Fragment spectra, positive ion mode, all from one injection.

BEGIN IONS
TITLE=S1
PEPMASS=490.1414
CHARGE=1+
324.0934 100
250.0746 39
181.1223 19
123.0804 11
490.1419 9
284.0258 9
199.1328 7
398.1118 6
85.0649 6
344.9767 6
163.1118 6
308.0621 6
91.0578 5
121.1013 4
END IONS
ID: Fragments with one fitting formula: 163.1118 C11H15O+, 85.0649 C5H9O+. Tentative formulas, best first: C17H32NO11S2+, score 0.11. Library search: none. RT 9.7 min.

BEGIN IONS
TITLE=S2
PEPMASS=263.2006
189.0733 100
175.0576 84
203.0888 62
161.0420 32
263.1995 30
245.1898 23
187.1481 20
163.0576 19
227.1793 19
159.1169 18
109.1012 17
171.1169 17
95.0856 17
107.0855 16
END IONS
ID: Best ion formula, uncertain: C17H27O2+. RT 9.7 min.

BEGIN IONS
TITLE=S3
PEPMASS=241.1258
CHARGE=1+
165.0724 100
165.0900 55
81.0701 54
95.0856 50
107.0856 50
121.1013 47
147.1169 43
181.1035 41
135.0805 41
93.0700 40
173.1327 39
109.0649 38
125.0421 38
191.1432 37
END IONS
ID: Best ion formula, uncertain: C13H21O2S+. (p = 0.63). RT 6.8 min.
Peak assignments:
  81.0701 = C6H9+ loss of C7H12O2S
  93.0700 = C7H9+ loss of C6H12O2S
  95.0856 = C7H11+ loss of C6H10O2S
  107.0856 = C8H11+ loss of C5H10O2S
  109.0649 = C7H9O+ loss of C6H12OS
  125.0421 = C7H9S+ loss of C6H12O2
  135.0805 = C9H11O+ loss of C4H10OS
  147.1169 = C11H15+ loss of C2H6O2S
  165.0724 = C10H13S+ loss of C3H8O2
  173.1327 = C13H17+ loss of H4O2S
  191.1432 = C13H19O+ loss of H2OS

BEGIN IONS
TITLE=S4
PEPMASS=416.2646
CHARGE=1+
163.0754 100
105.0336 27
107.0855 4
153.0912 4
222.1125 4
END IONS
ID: Tentative formulas, best first: C21H38NO7+, score 0.90. The first would be C21H34O7 as [M+NH4]+. Assuming C21H38NO7+: fragments: 222.1125 C12H16NO3+, 163.0754 C10H11O2+, 153.0912 C9H13O2+, 107.0855 C8H11+, 105.0336 C7H5O+. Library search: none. RT 10.3 min.

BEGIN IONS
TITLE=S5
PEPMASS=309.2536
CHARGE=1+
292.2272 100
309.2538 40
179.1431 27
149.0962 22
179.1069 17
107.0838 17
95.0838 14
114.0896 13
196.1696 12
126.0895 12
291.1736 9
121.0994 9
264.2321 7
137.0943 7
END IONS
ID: Neutral losses: NH3 to 292.2272. Tentative formulas, best first: C18H33N2O2+, score 0.86. Assuming C18H33N2O2+: peaks explained: 292.2272 C18H30NO2+, 264.2321 C17H30NO+, 196.1696 C12H22NO+, 179.1431 C12H19O+, 179.1069 C11H15O2+, 149.0962 C10H13O+. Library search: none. RT 8.9 min.

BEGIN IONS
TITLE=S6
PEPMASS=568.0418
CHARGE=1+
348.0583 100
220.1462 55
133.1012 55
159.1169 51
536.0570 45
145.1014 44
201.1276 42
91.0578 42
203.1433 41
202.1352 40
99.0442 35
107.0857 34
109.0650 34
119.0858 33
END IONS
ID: Fragments with one fitting formula: 159.1169 C12H15+, 145.1014 C11H13+, 119.0858 C9H11+, 109.0650 C7H9O+, 107.0857 C8H11+, 99.0442 C5H7O2+. No confident formula. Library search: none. RT 9.3 min.

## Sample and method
Source given for the study: environmental samples
Instrument: Q Exactive
Study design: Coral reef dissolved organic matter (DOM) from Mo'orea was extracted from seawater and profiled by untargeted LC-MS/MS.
Material: seawater DOM (PPL extract)
Setting: coral reef, Mo'orea
Method: Q Exactive LC-MS/MS, PPL extract
Dataset: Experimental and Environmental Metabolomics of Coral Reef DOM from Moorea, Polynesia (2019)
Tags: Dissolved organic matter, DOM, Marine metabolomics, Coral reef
